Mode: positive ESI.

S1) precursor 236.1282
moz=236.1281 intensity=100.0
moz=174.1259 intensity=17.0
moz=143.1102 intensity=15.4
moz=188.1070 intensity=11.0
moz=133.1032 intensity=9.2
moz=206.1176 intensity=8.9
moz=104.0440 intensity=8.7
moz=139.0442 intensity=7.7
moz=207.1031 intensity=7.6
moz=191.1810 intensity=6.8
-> Ion formula probably C13H18NO3+. Elutes at 2.4 min.

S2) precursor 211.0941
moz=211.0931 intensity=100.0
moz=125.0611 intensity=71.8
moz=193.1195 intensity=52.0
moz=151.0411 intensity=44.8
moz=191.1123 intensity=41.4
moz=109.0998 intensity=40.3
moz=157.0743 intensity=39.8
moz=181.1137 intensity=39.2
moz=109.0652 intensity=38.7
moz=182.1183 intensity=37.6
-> Ion formula probably C9H16NaO4+. The call may need more than this one scan. Some main peaks are unassigned, so the spectrum may be mixed. Elutes at 1.7 min.

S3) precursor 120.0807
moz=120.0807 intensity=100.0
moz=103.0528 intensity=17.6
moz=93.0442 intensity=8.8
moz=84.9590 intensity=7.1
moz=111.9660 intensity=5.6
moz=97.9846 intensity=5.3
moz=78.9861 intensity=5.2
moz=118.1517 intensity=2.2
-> Ion formula probably C8H10N+. Elutes at 0.9 min.

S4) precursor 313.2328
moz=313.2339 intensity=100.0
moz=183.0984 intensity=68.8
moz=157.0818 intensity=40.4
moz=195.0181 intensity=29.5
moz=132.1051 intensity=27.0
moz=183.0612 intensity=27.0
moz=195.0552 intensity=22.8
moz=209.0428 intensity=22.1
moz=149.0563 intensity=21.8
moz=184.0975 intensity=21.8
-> Unassigned. Elutes at 1.3 min.

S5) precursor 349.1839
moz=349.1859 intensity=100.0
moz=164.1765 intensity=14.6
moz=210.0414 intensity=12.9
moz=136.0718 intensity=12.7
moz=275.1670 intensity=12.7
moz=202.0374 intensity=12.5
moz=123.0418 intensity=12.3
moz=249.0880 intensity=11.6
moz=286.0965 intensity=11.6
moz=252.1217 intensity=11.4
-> Ion formula probably C14H30NaO8+. Another ion of the same compound would help confirm this. Elutes at 1.4 min.

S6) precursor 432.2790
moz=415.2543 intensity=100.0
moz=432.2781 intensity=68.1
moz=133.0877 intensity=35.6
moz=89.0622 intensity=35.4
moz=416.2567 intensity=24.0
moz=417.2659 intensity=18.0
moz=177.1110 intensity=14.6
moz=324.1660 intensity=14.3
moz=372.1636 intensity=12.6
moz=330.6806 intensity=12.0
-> Ion formula probably C18H42NO10+. The call may need more than this one scan. Elutes at 2.4 min.

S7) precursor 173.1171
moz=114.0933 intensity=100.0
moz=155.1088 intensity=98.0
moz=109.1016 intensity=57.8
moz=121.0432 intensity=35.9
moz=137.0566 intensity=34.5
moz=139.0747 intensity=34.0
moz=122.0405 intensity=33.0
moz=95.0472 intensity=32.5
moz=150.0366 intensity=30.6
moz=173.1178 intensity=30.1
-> Ion formula probably C9H17O3+. Some main peaks are unassigned, so the spectrum may be mixed. Elutes at 1.9 min.

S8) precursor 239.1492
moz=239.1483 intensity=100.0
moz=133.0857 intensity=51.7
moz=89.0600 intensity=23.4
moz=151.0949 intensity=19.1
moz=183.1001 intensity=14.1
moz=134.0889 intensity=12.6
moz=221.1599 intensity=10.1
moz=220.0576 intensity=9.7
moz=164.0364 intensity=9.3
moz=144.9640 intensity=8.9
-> Ion C10H23O6+, likely [M+H]+ of C10H22O6; structure open. Elutes at 2.3 min.

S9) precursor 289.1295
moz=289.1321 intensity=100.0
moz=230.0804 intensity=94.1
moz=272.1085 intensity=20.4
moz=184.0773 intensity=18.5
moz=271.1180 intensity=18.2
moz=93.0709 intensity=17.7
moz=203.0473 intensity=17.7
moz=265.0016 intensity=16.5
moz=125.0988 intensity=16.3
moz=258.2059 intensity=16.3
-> Ranked ion formulas (unconfirmed): C14H17N4O3+, score 0.25. Neutral losses: H2O to 271.1180. By mass alone: 93.0709 C7H9+. Elutes at 1.4 min.

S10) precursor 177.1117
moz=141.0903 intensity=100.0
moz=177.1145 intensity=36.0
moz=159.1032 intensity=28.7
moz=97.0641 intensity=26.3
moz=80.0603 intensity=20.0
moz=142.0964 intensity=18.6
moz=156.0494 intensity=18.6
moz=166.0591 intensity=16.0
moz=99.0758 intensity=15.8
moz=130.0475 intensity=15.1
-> Ion formula probably C8H17O4+. Some main peaks are unassigned, so the spectrum may be mixed. Elutes at 1.5 min.

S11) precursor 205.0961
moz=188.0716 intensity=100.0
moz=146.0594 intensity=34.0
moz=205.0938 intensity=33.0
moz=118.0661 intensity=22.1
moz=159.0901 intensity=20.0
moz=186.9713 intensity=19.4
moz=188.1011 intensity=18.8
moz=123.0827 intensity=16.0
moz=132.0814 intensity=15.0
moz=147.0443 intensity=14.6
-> Ion formula C11H13N2O2+; adduct and structure open. A better scan would help confirm this. Elutes at 1.6 min.

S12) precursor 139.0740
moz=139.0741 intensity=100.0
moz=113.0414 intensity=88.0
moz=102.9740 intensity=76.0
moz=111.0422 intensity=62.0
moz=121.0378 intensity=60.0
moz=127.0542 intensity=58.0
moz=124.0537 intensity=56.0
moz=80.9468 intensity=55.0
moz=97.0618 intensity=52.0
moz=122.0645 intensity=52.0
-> Neutral losses: C2H4 to 111.0422. Elutes at 1.6 min.

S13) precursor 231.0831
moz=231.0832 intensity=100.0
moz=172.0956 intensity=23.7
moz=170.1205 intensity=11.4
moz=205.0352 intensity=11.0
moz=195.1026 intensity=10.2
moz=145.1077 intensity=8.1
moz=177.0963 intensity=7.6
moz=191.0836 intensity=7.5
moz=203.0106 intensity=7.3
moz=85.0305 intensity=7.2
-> Unassigned. Elutes at 1.3 min.

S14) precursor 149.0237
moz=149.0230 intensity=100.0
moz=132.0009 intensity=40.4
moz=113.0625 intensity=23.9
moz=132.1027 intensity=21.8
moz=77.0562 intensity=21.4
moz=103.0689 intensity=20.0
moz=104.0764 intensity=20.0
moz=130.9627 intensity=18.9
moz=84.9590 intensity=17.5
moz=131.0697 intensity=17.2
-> Ion formula probably C8H5O3+. A better scan would help confirm this. Elutes at 1.8 min.

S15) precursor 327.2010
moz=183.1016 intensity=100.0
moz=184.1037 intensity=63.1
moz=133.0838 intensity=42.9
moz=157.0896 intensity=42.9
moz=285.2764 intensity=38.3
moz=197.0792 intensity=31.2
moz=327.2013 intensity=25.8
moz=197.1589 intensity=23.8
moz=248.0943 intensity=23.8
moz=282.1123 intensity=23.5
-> Ion formula probably C14H31O8+. A better scan would help confirm this. Some main peaks are unassigned, so the spectrum may be mixed. Elutes at 1.1 min.

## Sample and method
Listed for the study as a whole: Homo sapiens, environmental samples
Mass spectrometer: maXis
Study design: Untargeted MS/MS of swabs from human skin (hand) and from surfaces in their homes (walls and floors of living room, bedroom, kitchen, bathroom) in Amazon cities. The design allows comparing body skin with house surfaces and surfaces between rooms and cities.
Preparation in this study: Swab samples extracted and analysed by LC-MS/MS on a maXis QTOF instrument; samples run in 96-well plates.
Material: house floor surface
Project: Amazon skin and environmental samples
MassIVE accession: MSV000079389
